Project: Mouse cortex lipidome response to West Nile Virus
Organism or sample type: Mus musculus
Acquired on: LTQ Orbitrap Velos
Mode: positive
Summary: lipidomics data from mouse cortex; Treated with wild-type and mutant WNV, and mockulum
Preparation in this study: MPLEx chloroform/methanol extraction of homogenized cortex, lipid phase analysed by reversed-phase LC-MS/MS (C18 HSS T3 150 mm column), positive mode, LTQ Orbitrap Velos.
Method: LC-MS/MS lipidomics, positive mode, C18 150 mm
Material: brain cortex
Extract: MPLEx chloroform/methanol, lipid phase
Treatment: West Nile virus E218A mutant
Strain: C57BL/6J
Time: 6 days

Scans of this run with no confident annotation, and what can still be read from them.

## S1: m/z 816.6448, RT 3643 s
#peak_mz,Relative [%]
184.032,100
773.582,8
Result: Best ion formula, uncertain: C46H91NO8P+. A better scan would help confirm this.

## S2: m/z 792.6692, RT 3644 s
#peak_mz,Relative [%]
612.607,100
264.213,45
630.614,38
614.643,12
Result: Likely the lipid HexCer 42:2;O2 (C48H91NO8, [M+H-H2O]+).
Peaks: 612.607: C42H78NO+

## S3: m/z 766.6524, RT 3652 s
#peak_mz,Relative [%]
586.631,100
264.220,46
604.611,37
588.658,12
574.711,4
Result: Tentatively the lipid HexCer 40:1;O2 (C46H89NO8, [M+H-H2O]+).
Peaks: 586.631: C41H80N+

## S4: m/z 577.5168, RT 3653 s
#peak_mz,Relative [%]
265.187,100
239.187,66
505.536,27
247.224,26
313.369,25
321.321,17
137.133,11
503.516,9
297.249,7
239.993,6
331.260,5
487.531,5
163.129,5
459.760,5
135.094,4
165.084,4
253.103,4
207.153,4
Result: Best ion formula, uncertain: C37H69O4+.

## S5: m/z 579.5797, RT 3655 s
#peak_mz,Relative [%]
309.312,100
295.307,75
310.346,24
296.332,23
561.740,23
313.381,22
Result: Ion formula C37H75N2O2+; adduct and structure open. A better scan would help confirm this. Some main peaks are unassigned, so the spectrum may be mixed.

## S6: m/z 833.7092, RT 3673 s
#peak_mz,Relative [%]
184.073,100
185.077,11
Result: C47H98N2O7P+; most likely C47H97N2O7P as [M+H]+. No structure assigned.
Peaks: 184.073: C5H15NO4P+

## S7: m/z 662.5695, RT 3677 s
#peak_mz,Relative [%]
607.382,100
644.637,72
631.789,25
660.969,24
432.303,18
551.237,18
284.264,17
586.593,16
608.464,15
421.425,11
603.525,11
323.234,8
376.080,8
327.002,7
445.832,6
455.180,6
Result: Best ion formula, uncertain: C41H76NO5+. A better scan would help confirm this.

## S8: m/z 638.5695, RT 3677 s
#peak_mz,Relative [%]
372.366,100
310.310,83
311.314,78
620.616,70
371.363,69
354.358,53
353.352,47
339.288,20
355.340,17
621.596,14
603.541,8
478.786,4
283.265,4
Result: Best ion formula, uncertain: C39H76NO5+.

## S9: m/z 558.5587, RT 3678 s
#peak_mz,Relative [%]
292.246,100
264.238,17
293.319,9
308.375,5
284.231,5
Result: Ion formula C38H72NO+; adduct and structure open. A better scan would help confirm this. Some main peaks are unassigned, so the spectrum may be mixed.

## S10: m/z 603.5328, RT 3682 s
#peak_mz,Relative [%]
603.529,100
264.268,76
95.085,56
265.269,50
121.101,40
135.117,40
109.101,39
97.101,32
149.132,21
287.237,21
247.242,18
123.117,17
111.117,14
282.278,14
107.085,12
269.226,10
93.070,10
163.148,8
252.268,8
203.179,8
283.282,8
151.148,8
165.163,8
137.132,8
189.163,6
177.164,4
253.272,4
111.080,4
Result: Low-mass fragments fit 165.163 C12H21+, 163.148 C12H19+, 151.148 C11H19+, 149.132 C11H17+, 137.132 C10H17+, 135.117 C10H15+, 123.117 C9H15+, 121.101 C9H13+, 111.117 C8H15+, 111.080 C7H11O+, 109.101 C8H13+, 107.085 C8H11+, 97.101 C7H13+, 95.085 C7H11+, 93.070 C7H9+.

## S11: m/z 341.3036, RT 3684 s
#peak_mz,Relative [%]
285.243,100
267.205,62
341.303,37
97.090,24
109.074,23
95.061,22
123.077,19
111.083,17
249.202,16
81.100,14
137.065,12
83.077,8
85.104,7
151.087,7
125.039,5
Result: Best ion formula, uncertain: C21H41O3+. Some main peaks are unassigned, so the spectrum may be mixed.

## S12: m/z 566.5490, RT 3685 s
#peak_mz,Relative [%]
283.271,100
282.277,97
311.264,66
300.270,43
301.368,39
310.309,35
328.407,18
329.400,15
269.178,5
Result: Best ion formula, uncertain: C36H72NO3+.

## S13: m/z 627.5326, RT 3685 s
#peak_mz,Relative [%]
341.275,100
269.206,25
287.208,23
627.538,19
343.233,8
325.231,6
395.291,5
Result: Ion formula C41H71O4+; adduct and structure open. A better scan would help confirm this. Some main peaks are unassigned, so the spectrum may be mixed.

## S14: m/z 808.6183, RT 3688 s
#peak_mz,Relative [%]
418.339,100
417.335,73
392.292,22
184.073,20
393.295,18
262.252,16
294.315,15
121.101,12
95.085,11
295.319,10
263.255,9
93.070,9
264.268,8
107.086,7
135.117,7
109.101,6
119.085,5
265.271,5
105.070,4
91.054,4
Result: Ion formula C47H87NO7P+; adduct and structure open.
Peaks: 417.335: C27H45O3+; 392.292: C20H43NO4P+; 294.315: C20H40N+; 264.268: C18H34N+; 262.252: C18H32N+; 184.073: C5H15NO4P+; 135.117: C10H15+; 121.101: C9H13+; 119.085: C9H11+; 109.101: C8H13+; 107.086: C8H11+; 105.070: C8H9+; 95.085: C7H11+; 93.070: C7H9+; 91.054: C7H7+

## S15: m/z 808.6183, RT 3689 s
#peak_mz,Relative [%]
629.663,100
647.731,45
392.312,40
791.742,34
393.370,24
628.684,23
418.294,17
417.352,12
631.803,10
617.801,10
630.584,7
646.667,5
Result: Ion formula C47H87NO7P+; adduct and structure open. A better scan would help confirm this.

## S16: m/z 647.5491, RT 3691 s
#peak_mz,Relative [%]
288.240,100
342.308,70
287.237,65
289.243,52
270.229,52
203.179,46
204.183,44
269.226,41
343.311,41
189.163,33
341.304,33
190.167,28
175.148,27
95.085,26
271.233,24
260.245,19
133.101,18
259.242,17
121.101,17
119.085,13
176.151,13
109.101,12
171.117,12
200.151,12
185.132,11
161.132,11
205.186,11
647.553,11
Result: Low-mass fragments fit 171.117 C13H15+, 161.132 C12H17+, 133.101 C10H13+, 121.101 C9H13+, 119.085 C9H11+, 109.101 C8H13+, 95.085 C7H11+.

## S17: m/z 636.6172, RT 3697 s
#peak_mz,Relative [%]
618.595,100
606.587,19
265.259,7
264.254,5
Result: Best ion formula, uncertain: C41H80NO3+. The selected precursor is its M+2 isotope peak.

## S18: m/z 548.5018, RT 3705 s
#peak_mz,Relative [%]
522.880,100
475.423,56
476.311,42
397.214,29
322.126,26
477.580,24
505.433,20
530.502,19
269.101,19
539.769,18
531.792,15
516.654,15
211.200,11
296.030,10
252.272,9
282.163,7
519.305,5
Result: Best ion formula, uncertain: C35H66NO3+. A better scan would help confirm this.

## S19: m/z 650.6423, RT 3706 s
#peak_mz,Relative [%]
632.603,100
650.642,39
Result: Ion formula C42H84NO3+; adduct and structure open. A better scan would help confirm this. Some main peaks are unassigned, so the spectrum may be mixed.
